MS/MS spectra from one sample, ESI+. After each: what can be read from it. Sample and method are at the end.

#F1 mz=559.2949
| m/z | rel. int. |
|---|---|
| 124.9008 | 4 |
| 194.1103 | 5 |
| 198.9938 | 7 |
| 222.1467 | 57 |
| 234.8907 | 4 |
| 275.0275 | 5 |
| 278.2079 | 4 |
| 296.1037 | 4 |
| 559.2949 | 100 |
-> Ion formula probably C33H45NaO4P+. Another ion of the same compound would help confirm this. RT 12.5 min.

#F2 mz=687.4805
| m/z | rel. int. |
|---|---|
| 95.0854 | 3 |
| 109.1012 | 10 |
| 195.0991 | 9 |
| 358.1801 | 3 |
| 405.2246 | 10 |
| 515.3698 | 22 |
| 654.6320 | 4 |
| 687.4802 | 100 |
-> Ion formula probably C39H68NaO8+. RT 12.6 min.
Peak formulas, by exact mass: 95.0854 C7H11+ | 109.1012 C8H13+ | 195.0991 C9H16NaO3+ | 405.2246 C21H34NaO6+ | 515.3698 C30H52NaO5+ | 687.4802 C39H68NaO8+ precursor

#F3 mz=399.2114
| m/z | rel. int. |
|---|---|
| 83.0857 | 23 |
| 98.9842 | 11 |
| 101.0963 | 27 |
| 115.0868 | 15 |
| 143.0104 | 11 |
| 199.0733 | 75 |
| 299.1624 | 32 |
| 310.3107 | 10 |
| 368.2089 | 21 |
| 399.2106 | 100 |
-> Fragments with one fitting formula: 115.0868 C5H11N2O+, 101.0963 C6H13O+, 83.0857 C6H11+. No formula scored well. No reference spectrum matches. RT 11.3 min.

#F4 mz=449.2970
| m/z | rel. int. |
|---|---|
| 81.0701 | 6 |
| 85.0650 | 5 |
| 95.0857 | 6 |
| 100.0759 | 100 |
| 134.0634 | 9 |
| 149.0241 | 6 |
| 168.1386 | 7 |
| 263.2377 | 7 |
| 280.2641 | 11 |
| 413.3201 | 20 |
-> Neutral losses: HCl to 413.3201. Fragments with one fitting formula: 168.1386 C10H18NO+, 100.0759 C5H10NO+, 95.0857 C7H11+, 81.0701 C6H9+. No formula scored well. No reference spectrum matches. RT 11.4 min.

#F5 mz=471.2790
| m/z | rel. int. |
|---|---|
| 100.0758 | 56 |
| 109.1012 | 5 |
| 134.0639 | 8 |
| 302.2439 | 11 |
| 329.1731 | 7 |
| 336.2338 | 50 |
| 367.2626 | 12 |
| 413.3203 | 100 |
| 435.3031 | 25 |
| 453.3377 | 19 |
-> Neutral losses: HCl to 435.3031. Fragments with one fitting formula: 109.1012 C8H13+, 100.0758 C5H10NO+. No formula scored well. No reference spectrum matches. RT 11.4 min.

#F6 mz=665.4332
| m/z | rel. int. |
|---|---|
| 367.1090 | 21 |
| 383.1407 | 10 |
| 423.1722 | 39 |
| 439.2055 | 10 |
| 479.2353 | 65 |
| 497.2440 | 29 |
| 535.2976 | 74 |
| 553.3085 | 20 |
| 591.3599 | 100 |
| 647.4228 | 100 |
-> Ion formula probably C30H66NO12S+. What was isolated is the M+1 isotope of that ion. RT 13.0 min.

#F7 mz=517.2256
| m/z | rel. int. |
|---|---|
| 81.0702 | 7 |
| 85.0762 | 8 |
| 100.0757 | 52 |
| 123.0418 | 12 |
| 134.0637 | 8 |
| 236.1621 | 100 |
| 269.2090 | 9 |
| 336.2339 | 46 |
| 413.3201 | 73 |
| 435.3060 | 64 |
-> Fragments with one fitting formula: 100.0757 C5H10NO+, 85.0762 C4H9N2+, 81.0702 C6H9+. No formula scored well. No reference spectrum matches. RT 11.5 min.

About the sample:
Instrument: Q Exactive
Run type: blank
Data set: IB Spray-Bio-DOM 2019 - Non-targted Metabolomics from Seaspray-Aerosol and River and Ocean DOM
